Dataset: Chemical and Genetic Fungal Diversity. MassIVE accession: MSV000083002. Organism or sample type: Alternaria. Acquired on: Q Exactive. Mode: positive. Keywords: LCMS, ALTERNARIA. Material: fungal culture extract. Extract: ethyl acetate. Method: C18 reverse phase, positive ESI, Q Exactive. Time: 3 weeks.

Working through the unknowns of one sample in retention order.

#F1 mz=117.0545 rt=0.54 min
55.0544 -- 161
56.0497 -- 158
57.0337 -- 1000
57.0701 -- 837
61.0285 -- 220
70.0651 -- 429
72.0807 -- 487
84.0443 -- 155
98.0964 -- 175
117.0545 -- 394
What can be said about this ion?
Precursor loses C2H4O2 to 57.0337. Low-mass fragments fit 61.0285 C2H5O2+, 57.0701 C4H9+, 57.0337 C3H5O+, 56.0497 C3H6N+, 55.0544 C4H7+. No confident formula. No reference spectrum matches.

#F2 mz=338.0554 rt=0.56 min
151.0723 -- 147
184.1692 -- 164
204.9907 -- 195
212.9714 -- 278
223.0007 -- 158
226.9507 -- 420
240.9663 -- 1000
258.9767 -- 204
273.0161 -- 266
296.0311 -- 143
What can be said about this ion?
Reads as iron adduct ion (FeC13H18N2O5+). Estimated probability 0.65.

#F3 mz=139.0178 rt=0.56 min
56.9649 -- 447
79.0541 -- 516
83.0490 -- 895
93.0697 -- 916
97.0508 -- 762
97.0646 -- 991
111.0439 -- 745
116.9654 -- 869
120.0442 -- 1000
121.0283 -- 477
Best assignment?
No confident formula. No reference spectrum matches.

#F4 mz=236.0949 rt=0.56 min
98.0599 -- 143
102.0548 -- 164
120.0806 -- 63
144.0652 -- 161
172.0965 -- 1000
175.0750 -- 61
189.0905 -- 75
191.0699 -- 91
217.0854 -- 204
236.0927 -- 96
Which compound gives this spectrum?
Ion C9H18NO4S+, likely [M+H]+ of C9H17NO4S; structure open. Class: Carboxylic acids and derivatives. Estimated probability 0.83.
Ranked candidates for C9H17NO4S [M+H]+: CCOC(=O)C(CCS(C)=O)NC(C)=O (in silico): 0.15; CSCCC(NC(C)=O)C(=O)OCCO (in silico): 0.04; none of these: 0.81
Assigned peaks: m/z 98.0599 C5H8NO+; m/z 102.0548 C4H8NO2+; m/z 120.0806 C8H10N+; m/z 144.0652 C6H10NO3+; m/z 172.0965 C8H14NO3+; m/z 236.0927 C9H18NO4S+ precursor

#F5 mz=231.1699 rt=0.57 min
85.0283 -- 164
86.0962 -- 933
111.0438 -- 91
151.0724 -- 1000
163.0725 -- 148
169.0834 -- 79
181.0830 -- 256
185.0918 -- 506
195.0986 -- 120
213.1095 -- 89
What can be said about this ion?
The ion is C11H23N2O3+. Much of the strong signal is not assigned to this ion.

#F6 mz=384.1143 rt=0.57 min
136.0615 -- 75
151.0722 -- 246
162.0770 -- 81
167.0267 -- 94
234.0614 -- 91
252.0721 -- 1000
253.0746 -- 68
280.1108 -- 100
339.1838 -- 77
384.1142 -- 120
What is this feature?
[M+H]+ of C14H17N5O8, probably S-N6-succinyladenosine, O=C(O)CC(Nc1ncnc2c1ncn2C1OC(CO)C(O)C1O)C(=O)O. Estimated probability 0.81.
Ranked candidates for C14H17N5O8 [M+H]+: S-N6-succinyladenosine, O=C(O)CC(Nc1ncnc2c1ncn2C1OC(CO)C(O)C1O)C(=O)O: 0.81; O=C(O)CN(CC(=O)O)c1ncnc2c1ncn2C1OC(CO)C(O)C1O: 0.04; Nc1nc2c(c(=O)[nH]1)n(CC=CC(=O)O)c(=O)n2C1OC(CO)C(O)C1O: 0.04; none of these: 0.11
Assigned peaks: m/z 136.0615 C5H6N5+ protonated adenine; m/z 162.0770 C7H8N5+; m/z 252.0721 C9H10N5O4+ (piece *n1cnc2c(NC(CC(=O)O)C(=O)O)ncnc21); m/z 384.1142 C14H18N5O8+ precursor

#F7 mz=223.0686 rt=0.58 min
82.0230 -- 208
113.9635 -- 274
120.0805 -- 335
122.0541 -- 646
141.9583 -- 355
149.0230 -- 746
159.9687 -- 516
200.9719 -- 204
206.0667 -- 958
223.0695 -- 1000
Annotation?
The ion is C8H12N2NaO4+. Another ion of the same compound would help confirm this.

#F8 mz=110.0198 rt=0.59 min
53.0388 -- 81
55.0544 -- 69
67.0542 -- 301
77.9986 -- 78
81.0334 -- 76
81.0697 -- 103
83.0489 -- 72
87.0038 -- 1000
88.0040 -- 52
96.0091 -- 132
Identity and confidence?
No confident formula. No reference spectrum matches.

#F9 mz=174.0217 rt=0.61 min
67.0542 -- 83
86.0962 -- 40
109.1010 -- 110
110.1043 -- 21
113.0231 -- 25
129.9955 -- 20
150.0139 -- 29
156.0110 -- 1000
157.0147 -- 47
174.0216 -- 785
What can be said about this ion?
Ion formula probably C6H8NO3S+. Estimated probability 0.64.
Ranked candidates for C6H7NO3S [M+H]+: 2-(1-hydroxyethyl)-1,3-thiazole-4-carboxylic acid, CC(O)c1nc(C(=O)O)cs1: 0.14; none of these: 0.86
Assigned peaks: m/z 67.0542 C5H7+; m/z 156.0110 C6H6NO2S+; m/z 174.0216 C6H8NO3S+ precursor

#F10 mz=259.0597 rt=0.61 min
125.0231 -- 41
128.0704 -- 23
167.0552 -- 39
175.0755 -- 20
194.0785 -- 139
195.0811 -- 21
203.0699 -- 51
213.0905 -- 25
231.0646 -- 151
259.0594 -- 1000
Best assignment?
Ion C14H11O5+, likely [M+H]+ of C14H10O5; structure open.

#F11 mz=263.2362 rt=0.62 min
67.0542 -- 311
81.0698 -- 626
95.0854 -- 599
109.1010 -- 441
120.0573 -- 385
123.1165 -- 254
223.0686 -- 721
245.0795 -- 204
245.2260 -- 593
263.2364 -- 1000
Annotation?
The ion is C18H31O+. Estimated probability 1.00.
Assigned peaks: m/z 67.0542 C5H7+; m/z 81.0698 C6H9+; m/z 95.0854 C7H11+; m/z 109.1010 C8H13+; m/z 123.1165 C9H15+; m/z 245.2260 C18H29+; m/z 263.2364 C18H31O+ precursor

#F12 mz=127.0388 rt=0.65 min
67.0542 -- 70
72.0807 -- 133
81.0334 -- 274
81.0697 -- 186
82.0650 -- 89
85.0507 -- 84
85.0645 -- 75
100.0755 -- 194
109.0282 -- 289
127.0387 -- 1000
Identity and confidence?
The ion is C6H7O3+.

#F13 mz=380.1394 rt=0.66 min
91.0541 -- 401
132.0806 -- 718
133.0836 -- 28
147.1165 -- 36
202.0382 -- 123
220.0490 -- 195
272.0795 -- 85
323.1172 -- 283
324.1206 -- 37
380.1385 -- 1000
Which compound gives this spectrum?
[M+H]+ of C24H17N3O2; best candidate, uncertain: Benzomalvin B, CN1C(=O)c2ccccc2-n2c(nc3ccccc3c2=O)C1=Cc1ccccc1. Class: Pyrimidodiazepines. Estimated probability 0.60.
Ranked candidates for C24H17N3O2 [M+H]+: Benzomalvin B, CN1C(=O)c2ccccc2-n2c(nc3ccccc3c2=O)C1=Cc1ccccc1: 0.60; none of these: 0.40
Assigned peaks: m/z 91.0541 C7H7+; m/z 132.0806 C9H10N+; m/z 323.1172 C22H15N2O+; m/z 380.1385 C24H18N3O2+ precursor

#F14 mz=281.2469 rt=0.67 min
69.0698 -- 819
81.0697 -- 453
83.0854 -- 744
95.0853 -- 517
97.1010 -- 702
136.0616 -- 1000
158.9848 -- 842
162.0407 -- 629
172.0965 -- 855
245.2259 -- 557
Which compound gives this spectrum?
The ion is C18H33O2+. Estimated probability 1.00.
Assigned peaks: m/z 69.0698 C5H9+; m/z 81.0697 C6H9+; m/z 83.0854 C6H11+; m/z 95.0853 C7H11+; m/z 97.1010 C7H13+; m/z 245.2259 C18H29+

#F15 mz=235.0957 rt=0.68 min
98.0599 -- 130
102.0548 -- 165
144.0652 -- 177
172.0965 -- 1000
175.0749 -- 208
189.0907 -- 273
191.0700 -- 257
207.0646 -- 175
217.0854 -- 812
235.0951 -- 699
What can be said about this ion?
Ion C13H15O4+, likely [M+H]+ of C13H14O4; structure open. Estimated probability 0.96.
Assigned peaks: m/z 175.0749 C11H11O2+; m/z 189.0907 C12H13O2+; m/z 191.0700 C11H11O3+; m/z 207.0646 C11H11O4+; m/z 217.0854 C13H13O3+; m/z 235.0951 C13H15O4+ precursor

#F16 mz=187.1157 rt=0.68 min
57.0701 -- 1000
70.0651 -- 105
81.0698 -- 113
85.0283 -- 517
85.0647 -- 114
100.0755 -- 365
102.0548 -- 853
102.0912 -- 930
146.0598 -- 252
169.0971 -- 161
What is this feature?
Ion formula probably C9H16NO3+. What was isolated is the M+1 isotope of that ion. Estimated probability 0.74.

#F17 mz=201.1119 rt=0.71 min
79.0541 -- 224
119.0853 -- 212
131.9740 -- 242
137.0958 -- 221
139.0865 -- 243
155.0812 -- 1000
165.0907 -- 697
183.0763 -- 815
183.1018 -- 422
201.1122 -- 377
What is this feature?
Ion C10H17O4+, likely [M+H]+ of C10H16O4; structure open.

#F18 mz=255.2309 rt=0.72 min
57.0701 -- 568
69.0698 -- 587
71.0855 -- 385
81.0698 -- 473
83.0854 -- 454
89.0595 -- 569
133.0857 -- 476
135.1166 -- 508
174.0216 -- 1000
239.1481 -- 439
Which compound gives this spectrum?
The ion is C16H31O2+. Class: Fatty Acyls. Estimated probability 1.00.
Assigned peaks: m/z 57.0701 C4H9+; m/z 69.0698 C5H9+; m/z 71.0855 C5H11+; m/z 81.0698 C6H9+; m/z 83.0854 C6H11+; m/z 135.1166 C10H15+

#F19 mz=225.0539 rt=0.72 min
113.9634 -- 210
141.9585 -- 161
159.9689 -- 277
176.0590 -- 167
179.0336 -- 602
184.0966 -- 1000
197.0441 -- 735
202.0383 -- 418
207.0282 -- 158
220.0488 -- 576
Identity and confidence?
No confident formula. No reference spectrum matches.

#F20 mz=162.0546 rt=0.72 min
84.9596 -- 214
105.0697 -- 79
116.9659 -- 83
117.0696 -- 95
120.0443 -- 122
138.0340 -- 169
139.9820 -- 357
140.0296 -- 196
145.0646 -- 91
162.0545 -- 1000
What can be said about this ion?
Ion formula probably C9H8NO2+.

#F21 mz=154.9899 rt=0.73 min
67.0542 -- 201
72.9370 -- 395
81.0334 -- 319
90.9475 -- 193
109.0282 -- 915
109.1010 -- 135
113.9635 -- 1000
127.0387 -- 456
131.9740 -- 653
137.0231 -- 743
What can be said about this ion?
Reads as iron adduct ion (FeC4H7N2O+). Estimated probability 0.93.

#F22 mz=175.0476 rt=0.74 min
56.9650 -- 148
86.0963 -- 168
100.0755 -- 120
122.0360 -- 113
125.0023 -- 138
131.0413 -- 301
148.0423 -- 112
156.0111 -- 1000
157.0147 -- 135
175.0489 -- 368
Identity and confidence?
No confident formula. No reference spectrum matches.

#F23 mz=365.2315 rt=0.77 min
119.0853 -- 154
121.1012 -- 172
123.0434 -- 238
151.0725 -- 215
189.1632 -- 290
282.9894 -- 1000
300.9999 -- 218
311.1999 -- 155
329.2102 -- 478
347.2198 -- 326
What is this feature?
Ion C21H33O5+, likely [M+H]+ of C21H32O5; structure open. Estimated probability 0.85.
Assigned peaks: m/z 119.0853 C9H11+; m/z 121.1012 C9H13+; m/z 123.0434 C7H7O2+; m/z 189.1632 C14H21+; m/z 311.1999 C21H27O2+; m/z 329.2102 C21H29O3+; m/z 347.2198 C21H31O4+

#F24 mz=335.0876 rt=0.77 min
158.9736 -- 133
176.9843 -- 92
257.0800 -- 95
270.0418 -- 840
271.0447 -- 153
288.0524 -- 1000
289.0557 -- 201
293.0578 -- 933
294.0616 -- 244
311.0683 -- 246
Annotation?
Reads as calcium adduct ion (CaC11H21NO8+). Estimated probability 0.54.

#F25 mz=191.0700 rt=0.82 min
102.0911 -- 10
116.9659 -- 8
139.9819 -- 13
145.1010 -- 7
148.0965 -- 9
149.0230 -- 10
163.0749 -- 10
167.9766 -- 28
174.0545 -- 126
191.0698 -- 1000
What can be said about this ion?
Ion formula probably C11H11O3+. A better scan would help confirm this.

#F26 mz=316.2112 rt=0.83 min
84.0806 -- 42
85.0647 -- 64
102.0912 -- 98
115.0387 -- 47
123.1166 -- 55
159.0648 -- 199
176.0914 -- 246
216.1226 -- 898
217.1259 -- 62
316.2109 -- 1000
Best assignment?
[M+H]+ of C16H29NO5; best candidate, uncertain: COC(=O)CCC(=O)OCCN1C(C)(C)CC(O)CC1(C)C. Estimated probability 0.66.
Ranked candidates for C16H29NO5 [M+H]+: COC(=O)CCC(=O)OCCN1C(C)(C)CC(O)CC1(C)C: 0.66; C=C(CC(=O)OC)OOCCN1C(C)(C)CC(O)CC1(C)C: 0.06; COC(=O)CCC(=O)OCCN1C(C)(C)CCC(O)C1(C)C: 0.03; none of these: 0.25
Assigned peaks: m/z 84.0806 C5H10N+; m/z 85.0647 C5H9O+; m/z 102.0912 C5H12NO+; m/z 115.0387 C5H7O3+; m/z 123.1166 C9H15+; m/z 159.0648 C7H11O4+; m/z 176.0914 C7H14NO4+; m/z 216.1226 C10H18NO4+; m/z 316.2109 C16H30NO5+ precursor

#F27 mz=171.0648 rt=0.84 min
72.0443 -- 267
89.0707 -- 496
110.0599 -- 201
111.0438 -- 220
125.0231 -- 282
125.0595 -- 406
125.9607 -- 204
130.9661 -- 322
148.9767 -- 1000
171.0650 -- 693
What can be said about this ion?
Ion C8H11O4+, likely [M+H]+ of C8H10O4; structure open.

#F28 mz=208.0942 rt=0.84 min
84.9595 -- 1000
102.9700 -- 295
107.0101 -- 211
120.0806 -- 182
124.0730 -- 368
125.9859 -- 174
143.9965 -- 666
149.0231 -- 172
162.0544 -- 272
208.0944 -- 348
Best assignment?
Ion formula probably C9H15NNaO3+. Another ion of the same compound would help confirm this. Much of the strong signal is not assigned to this ion.

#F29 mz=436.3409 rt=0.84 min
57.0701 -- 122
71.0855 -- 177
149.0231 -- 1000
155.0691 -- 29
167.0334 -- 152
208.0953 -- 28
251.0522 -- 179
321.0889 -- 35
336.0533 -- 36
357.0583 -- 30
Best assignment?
Ion C26H46NO4+, likely [M+NH4]+ of C26H42O4; structure open. Class: Benzene and substituted derivatives. Estimated probability 0.90.
Ranked candidates for C26H42O4 [M+NH4]+: Dinonyl phthalate, CCCCCCCCCOC(=O)c1ccccc1C(=O)OCCCCCCCCC: 0.11; Octyl decyl phthalate, CCCCCCCCCCOC(=O)c1ccccc1C(=O)OCCCCCCCC: 0.05; 1-O-heptyl 2-O-undecyl benzene-1,2-dicarboxylate, CCCCCCCCCCCOC(=O)c1ccccc1C(=O)OCCCCCCC: 0.04; bis(2-ethylheptyl) benzene-1,2-dicarboxylate, CCCCCC(CC)COC(=O)c1ccccc1C(=O)OCC(CC)CCCCC: 0.03; none of these: 0.77
Assigned peaks: m/z 57.0701 C4H9+; m/z 71.0855 C5H11+; m/z 149.0231 C8H5O3+; m/z 167.0334 C8H7O4+

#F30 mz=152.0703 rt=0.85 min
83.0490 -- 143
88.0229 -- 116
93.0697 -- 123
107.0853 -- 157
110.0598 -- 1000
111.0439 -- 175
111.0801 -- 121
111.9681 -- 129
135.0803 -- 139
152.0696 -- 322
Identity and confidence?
Ion C8H10NO2+, likely [M+H]+ of C8H9NO2; structure open. Estimated probability 0.82.
Ranked candidates for C8H9NO2 [M+H]+: Acetaminophen, CC(=O)Nc1ccc(O)cc1: 0.49; 3-Acetamidophenol, CC(=O)Nc1cccc(O)c1: 0.13; N-(6-oxocyclohexa-1,4-dien-1-yl)acetamide, CC(=O)NC1=CCC=CC1=O: 0.03; none of these: 0.35
Assigned peaks: m/z 83.0490 C5H7O+; m/z 93.0697 C7H9+; m/z 110.0598 C6H8NO+; m/z 111.0439 C6H7O2+; m/z 152.0696 C8H10NO2+ precursor
